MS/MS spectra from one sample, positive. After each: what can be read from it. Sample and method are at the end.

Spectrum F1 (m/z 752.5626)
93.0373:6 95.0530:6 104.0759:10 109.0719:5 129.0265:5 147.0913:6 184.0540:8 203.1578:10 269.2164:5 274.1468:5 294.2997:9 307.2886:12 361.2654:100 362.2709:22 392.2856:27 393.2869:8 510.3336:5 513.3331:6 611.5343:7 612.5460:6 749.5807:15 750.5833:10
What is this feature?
Ion formula probably C43H79NO7P+. This scan alone may not settle the call. Estimated probability 0.69. Observed at 7.2 min.
Annotated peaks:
m/z 612.5460 C37H75NO3P+
m/z 513.3331 C28H50O6P+
m/z 510.3336 C28H49NO5P+

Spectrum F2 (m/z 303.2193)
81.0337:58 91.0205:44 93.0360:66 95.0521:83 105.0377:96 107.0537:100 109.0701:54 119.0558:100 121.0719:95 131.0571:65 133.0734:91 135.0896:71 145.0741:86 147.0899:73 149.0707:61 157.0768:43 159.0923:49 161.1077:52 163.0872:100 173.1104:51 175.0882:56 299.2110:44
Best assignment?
Low-mass fragments fit 161.1077 C10H13N2+, 159.0923 C10H11N2+, 81.0337 C5H5O+. Commonly read as 159.0923 (tryptophan immonium), though other structures fit. Observed at 7.2 min.

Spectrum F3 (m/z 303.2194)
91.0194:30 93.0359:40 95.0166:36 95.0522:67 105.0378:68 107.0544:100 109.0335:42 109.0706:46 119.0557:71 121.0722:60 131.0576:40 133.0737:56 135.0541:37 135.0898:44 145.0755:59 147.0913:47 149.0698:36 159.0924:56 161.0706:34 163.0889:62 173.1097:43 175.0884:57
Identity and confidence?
Low-mass fragments fit 147.0913 C9H11N2+, 145.0755 C9H9N2+. Observed at 7.3 min.

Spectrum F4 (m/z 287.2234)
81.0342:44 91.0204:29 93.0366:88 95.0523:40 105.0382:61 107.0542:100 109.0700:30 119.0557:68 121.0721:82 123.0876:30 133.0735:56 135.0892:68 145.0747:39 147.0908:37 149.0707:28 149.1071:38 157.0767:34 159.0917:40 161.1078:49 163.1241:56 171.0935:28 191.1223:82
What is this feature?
Low-mass fragments fit 161.1078 C10H13N2+, 159.0917 C10H11N2+, 149.1071 C9H13N2+. Commonly read as 159.0917 (tryptophan immonium), though other structures fit. Observed at 7.3 min.

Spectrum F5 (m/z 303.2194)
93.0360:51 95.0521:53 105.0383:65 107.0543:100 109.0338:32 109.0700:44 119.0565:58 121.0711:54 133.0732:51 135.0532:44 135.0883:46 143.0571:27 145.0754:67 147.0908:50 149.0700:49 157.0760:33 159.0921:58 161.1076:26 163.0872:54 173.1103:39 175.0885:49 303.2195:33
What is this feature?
Low-mass fragments fit 161.1076 C10H13N2+, 159.0921 C10H11N2+, 157.0760 C10H9N2+. Commonly read as 159.0921 (tryptophan immonium), though other structures fit. Observed at 7.3 min.

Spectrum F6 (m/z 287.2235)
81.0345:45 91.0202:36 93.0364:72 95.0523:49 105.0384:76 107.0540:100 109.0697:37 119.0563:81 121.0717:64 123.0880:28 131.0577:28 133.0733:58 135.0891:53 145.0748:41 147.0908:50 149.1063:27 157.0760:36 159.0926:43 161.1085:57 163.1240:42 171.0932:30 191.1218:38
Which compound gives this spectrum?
Low-mass fragments fit 157.0760 C10H9N2+. Observed at 7.4 min.

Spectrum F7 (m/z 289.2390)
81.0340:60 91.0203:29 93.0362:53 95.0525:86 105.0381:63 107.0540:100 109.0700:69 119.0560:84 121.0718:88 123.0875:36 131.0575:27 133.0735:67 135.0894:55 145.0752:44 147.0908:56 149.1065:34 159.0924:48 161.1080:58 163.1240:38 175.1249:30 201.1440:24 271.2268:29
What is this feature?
Losses from the precursor: H2O to 271.2268. Low-mass fragments fit 81.0340 C5H5O+. Observed at 7.5 min.

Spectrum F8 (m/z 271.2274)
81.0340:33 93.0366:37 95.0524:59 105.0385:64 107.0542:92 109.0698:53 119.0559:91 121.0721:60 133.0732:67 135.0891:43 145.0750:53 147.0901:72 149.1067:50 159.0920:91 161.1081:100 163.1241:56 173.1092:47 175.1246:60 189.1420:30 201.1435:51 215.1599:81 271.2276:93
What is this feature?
No annotation. Observed at 7.5 min.

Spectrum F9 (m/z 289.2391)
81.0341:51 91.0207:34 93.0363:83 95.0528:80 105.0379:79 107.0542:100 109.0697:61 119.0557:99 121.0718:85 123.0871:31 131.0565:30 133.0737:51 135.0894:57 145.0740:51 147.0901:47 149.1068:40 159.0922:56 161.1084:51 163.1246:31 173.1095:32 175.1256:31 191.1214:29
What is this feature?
Low-mass fragments fit 159.0922 C10H11N2+, 149.1068 C9H13N2+, 81.0341 C5H5O+. Commonly read as 159.0922 (tryptophan immonium), though other structures fit. Observed at 7.5 min.

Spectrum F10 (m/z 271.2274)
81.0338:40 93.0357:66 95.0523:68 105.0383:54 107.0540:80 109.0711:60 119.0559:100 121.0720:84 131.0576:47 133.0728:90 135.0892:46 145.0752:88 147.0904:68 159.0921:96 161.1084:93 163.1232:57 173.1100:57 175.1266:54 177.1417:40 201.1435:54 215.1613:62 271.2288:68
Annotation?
No annotation. Observed at 7.5 min.

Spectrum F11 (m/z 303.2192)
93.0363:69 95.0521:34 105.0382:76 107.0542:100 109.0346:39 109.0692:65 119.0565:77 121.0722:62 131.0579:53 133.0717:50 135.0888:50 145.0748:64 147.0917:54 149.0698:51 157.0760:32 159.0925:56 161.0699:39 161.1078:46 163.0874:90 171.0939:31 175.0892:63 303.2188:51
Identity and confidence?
Low-mass fragments fit 161.1078 C10H13N2+, 157.0760 C10H9N2+, 147.0917 C9H11N2+. Observed at 7.5 min.

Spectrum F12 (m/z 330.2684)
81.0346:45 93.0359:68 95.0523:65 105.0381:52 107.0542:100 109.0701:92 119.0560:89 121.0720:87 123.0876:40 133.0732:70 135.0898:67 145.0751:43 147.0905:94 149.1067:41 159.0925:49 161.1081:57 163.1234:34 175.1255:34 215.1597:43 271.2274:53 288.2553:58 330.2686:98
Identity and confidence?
No annotation. Observed at 7.6 min.

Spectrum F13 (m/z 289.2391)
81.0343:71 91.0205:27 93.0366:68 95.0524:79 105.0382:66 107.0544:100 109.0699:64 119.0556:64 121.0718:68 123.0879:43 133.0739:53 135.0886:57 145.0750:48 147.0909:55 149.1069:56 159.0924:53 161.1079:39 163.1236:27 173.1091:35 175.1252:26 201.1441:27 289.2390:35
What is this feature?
Low-mass fragments fit 163.1236 C10H15N2+, 161.1079 C10H13N2+, 149.1069 C9H13N2+. Observed at 7.6 min.

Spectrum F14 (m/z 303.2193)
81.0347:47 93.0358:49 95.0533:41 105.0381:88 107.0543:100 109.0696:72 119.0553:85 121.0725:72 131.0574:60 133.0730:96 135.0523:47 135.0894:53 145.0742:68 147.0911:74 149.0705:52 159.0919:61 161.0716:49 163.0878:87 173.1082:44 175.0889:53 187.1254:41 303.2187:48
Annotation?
Low-mass fragments fit 159.0919 C10H11N2+, 147.0911 C9H11N2+. Commonly read as 159.0919 (tryptophan immonium), though other structures fit. Observed at 7.6 min.

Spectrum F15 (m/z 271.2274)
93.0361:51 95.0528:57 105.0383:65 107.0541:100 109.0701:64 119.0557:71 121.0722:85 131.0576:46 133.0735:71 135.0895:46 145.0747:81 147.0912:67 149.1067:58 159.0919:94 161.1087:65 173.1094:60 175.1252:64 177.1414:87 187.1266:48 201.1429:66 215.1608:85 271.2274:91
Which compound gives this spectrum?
No confident match or formula. Observed at 7.6 min.

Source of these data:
Species: Sarcophyton glaucum
MS platform: maXis
Preparation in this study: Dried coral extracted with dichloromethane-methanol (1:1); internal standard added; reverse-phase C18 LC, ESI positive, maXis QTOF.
Sample: latitude and longitude as deposited: 7.26 N, 134.52 E; extract: dichloromethane-methanol (1:1); material: soft coral tissue, dried; method: C18 reverse phase, ESI positive, maXis; genotype: clade F
Project: Sarcophyton coral samples from Palau
